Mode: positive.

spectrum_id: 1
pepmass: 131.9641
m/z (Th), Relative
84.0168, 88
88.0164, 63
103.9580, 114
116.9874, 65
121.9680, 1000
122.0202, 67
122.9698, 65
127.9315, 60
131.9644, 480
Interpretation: Reads as inorganic or metal-containing ion. Retention 457 s.

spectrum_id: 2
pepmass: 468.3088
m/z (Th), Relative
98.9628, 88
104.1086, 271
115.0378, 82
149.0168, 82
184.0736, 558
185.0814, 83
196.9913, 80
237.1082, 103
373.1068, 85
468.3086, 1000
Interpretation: Ion formula probably C22H47NO7P+. Retention 458 s.

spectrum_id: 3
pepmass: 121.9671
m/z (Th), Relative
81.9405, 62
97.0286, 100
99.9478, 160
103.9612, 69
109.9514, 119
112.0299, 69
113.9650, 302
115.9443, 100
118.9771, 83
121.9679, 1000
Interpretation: Reads as inorganic or metal-containing ion. Retention 458 s.

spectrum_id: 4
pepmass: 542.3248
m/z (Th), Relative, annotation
125.0013, 48, 
184.0749, 1000, C12H10NO+
185.0764, 42, 
498.4908, 47, 
507.4937, 47, 
542.3240, 230, precursor
Interpretation: A weak lead: LPC 20:5, C28H48NO7P, [M+H]+. A better scan would help confirm this. Retention 459 s.

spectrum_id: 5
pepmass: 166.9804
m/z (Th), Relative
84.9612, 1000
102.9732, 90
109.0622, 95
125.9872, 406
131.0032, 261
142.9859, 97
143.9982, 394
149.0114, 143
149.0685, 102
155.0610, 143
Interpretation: Probably not a sample metabolite as such: iron adduct ion, FeC6H7O2+. Retention 460 s.

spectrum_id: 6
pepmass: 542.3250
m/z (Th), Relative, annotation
125.0014, 254, 
133.9794, 68, 
158.9961, 69, 
184.0739, 1000, C5H15NO4P+
484.0291, 66, 
498.4978, 153, 
498.9907, 74, 
507.4955, 134, 
526.4938, 74, 
542.3277, 177, precursor
Interpretation: A weak lead: LPC 20:5, C28H48NO7P, [M+H]+. Retention 461 s.

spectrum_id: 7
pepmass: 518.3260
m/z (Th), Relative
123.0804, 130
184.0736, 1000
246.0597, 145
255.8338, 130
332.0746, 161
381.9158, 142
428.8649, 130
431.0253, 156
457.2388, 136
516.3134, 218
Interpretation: Ion formula C26H49NO7P+; adduct and structure open. A better scan would help confirm this. Retention 461 s.

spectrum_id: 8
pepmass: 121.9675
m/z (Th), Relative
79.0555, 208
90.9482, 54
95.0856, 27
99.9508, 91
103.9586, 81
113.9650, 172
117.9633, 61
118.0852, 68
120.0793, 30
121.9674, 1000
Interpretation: Reads as inorganic or metal-containing ion. A better scan would help confirm this. Retention 461 s.

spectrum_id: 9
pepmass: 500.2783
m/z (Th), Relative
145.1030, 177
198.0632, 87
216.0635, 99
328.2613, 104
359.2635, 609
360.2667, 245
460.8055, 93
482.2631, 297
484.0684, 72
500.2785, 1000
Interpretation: Ion formula C25H43NO7P+; adduct and structure open. A better scan would help confirm this. Retention 463 s.

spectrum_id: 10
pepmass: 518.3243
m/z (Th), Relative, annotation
104.1078, 345, C5H14NO+
125.0025, 85, 
166.0300, 30, 
184.0748, 636, C12H10NO+
185.0747, 40, 
233.0484, 31, 
258.1082, 34, 
500.3149, 52, 
507.4924, 58, 
518.3240, 1000, precursor
Interpretation: Ion formula C24H50NNaO7P+; adduct and structure open. Class: Glycerophospholipids. A better scan would help confirm this. Retention 464 s.

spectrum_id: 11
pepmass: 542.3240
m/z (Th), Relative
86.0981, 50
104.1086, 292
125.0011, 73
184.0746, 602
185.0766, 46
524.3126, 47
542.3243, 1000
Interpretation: Ion formula C28H49NO7P+; adduct and structure open. A better scan would help confirm this. Retention 465 s.

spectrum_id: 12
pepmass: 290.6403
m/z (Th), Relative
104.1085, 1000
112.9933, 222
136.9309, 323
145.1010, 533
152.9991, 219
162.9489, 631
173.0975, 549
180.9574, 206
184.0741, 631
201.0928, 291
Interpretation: Formula: undetermined. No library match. Retention 467 s.

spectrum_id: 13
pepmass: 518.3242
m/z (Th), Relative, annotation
104.1077, 370, C5H14NO+
184.0751, 1000, C12H10NO+
518.3252, 736, 
Interpretation: Likely formula C26H48NO7P ([M+H]+, ion C26H49NO7P+). Retention 467 s.

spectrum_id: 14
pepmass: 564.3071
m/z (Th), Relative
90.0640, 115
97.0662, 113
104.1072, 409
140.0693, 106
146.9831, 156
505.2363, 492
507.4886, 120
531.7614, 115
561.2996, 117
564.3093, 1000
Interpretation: Ion formula probably C28H48NNaO7P+. Retention 467 s.

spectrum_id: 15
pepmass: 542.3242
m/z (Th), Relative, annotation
86.0990, 33, 
104.1085, 238, 
125.0010, 29, 
184.0756, 502, C12H10NO+
185.0777, 31, 
498.4903, 51, 
507.5002, 70, 
524.3101, 58, 
540.3021, 41, 
542.3235, 1000, precursor
Interpretation: A weak lead: LPC 20:5, C28H48NO7P, [M+H]+. A better scan would help confirm this. Retention 468 s.

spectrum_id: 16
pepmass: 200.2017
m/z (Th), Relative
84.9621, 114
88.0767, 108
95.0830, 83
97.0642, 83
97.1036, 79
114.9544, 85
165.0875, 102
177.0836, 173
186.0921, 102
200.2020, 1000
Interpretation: Ion formula probably C12H26NO+. A better scan would help confirm this. Retention 478 s.

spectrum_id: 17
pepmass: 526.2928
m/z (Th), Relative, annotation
184.0764, 103, C12H10NO+
185.0793, 67, 
186.0799, 80, 
385.2742, 1000, C25H37O3+
386.2766, 238, 
387.2785, 60, 
523.3495, 89, 
526.2966, 111, precursor
Interpretation: Ion formula C27H45NO7P+; adduct and structure open. Class: Glycerophospholipids. A better scan would help confirm this. Retention 479 s.

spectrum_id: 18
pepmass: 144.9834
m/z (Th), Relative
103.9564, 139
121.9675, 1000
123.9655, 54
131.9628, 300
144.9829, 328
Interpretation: Ion formula probably C5H2N2NaS+. This spectrum alone may not be enough to confirm it. Some main peaks are unassigned, so the spectrum may be mixed. Retention 480 s.

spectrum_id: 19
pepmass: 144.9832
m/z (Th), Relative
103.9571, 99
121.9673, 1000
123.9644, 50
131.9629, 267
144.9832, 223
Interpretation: Ion formula probably C5H2N2NaS+. This spectrum alone may not be enough to confirm it. Some main peaks are unassigned, so the spectrum may be mixed. Retention 481 s.

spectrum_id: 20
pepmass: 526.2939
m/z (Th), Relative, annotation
86.0980, 102, 
104.1079, 152, C5H14NO+
184.0743, 141, C5H15NO4P+
186.0779, 168, 
235.9297, 105, 
385.2749, 1000, C25H37O3+
386.2768, 464, 
460.2121, 108, 
460.8303, 105, 
494.1301, 110, 
Interpretation: Ion formula C27H45NO7P+; adduct and structure open. Class: Glycerophospholipids. A better scan would help confirm this. Retention 481 s.

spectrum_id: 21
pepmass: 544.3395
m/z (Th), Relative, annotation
125.0006, 47, C2H6O4P+
184.0747, 1000, C12H10NO+
185.0793, 55, 
544.3394, 403, precursor
Interpretation: A weak lead: LPC 20:4, C28H50NO7P, [M+H]+. Retention 482 s.

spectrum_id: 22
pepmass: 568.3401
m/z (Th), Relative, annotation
88.0418, 41, 
125.0036, 95, 
184.0754, 1000, C12H10NO+
568.3369, 268, precursor
Interpretation: Probably LPC 22:6, C30H50NO7P, as [M+H]+. Retention 484 s.

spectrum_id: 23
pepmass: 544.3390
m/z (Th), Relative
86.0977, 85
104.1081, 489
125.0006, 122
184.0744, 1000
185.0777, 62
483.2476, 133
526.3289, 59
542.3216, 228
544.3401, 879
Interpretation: Ion formula C26H52NNaO7P+; adduct and structure open. A better scan would help confirm this. Retention 487 s.

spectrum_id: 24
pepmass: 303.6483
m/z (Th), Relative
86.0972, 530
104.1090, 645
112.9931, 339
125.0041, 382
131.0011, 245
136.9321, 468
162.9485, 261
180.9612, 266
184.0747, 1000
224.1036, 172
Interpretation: Formula: undetermined. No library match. Retention 489 s.

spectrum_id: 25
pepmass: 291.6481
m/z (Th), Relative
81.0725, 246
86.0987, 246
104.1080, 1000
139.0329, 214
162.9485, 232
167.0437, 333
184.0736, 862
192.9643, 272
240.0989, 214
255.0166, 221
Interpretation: Formula: undetermined. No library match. Retention 489 s.

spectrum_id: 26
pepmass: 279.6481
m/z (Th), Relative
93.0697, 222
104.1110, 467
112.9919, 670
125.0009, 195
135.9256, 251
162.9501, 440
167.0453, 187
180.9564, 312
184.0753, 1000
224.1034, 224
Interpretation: Formula: undetermined. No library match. Retention 490 s.

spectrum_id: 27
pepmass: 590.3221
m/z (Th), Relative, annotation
104.1076, 870, C5H14NO+
146.9832, 471, C4H4O4P+
184.0743, 164, C5H15NO4P+
337.2035, 120, 
531.2462, 708, C27H41NaO7P+ (C3H9N lost)
532.2446, 376, C26H40NNaO7P+ (C4H10 lost)
557.7740, 156, 
587.3204, 214, 
588.3036, 116, 
590.3215, 1000, precursor
Interpretation: Probably LPC 22:6, C30H50NO7P, as [M+Na]+. Retention 490 s.

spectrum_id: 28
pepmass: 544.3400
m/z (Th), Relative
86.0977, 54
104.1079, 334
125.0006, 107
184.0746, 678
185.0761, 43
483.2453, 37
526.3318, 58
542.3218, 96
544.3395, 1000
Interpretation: Ion formula C26H52NNaO7P+; adduct and structure open. A better scan would help confirm this. Retention 490 s.

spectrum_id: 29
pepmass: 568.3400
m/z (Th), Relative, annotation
86.0965, 79, C5H12N+
104.1081, 437, 
125.0005, 88, C2H6O4P+
184.0743, 1000, C5H15NO4P+
185.0763, 81, 
550.3323, 41, 
566.3181, 57, 
568.3404, 990, precursor
Interpretation: Probably LPC 22:6, C30H50NO7P, as [M+H]+. A better scan would help confirm this. Retention 490 s.

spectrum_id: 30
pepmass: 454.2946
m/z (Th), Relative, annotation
83.0513, 194, 
196.0260, 132, 
232.9736, 119, 
257.0231, 121, 
267.1155, 103, 
288.1363, 119, C17H20O4+•
291.0225, 103, 
313.2758, 1000, C22H35N+•
314.2835, 276, C22H36N+
430.3720, 150, 
Interpretation: Ion formula probably C28H40NO4+. Retention 491 s.

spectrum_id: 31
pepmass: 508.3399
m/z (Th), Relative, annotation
104.1067, 187, C5H14NO+
184.0755, 659, C12H10NO+
184.1167, 62, 
210.9667, 61, 
249.1167, 65, 
325.2721, 94, C20H37O3+
331.1146, 76, 
342.1577, 62, 
388.4067, 58, 
508.3407, 1000, precursor
Interpretation: A weak lead: LPC 17:1, C25H50NO7P, [M+H]+. Retention 492 s.

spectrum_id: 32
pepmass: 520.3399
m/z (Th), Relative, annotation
86.0972, 165, C5H12N+
104.1077, 418, C5H14NO+
125.0001, 81, C2H6O4P+
146.9829, 312, 
184.0737, 972, C5H15NO4P+
313.2735, 207, C19H37O3+
314.2791, 60, 
459.2473, 201, 
518.3207, 536, 
520.3400, 1000, precursor
Interpretation: A weak lead: LPC 18:2, C26H50NO7P, [M+H]+. Retention 492 s.

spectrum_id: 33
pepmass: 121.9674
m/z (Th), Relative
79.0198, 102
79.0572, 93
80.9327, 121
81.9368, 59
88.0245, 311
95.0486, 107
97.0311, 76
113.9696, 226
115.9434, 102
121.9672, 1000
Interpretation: Reads as inorganic or metal-containing ion. A better scan would help confirm this. Retention 493 s.

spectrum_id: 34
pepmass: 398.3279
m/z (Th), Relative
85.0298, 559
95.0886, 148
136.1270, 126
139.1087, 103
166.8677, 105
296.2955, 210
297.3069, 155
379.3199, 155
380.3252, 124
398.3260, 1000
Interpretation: Ion formula C23H44NO4+; adduct and structure open. A better scan would help confirm this. Retention 496 s.

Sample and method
Source: Mus musculus
Acquired on: maXis 4G
Study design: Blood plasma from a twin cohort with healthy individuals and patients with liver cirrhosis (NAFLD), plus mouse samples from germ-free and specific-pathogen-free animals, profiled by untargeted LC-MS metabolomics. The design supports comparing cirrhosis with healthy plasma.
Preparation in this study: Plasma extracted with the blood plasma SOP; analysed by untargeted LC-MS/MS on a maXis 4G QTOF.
Group: germ-free mouse
Project: Nobel twin study blood plasma
Tags: blood, serum, twins, NAFLD, Cirrhosis
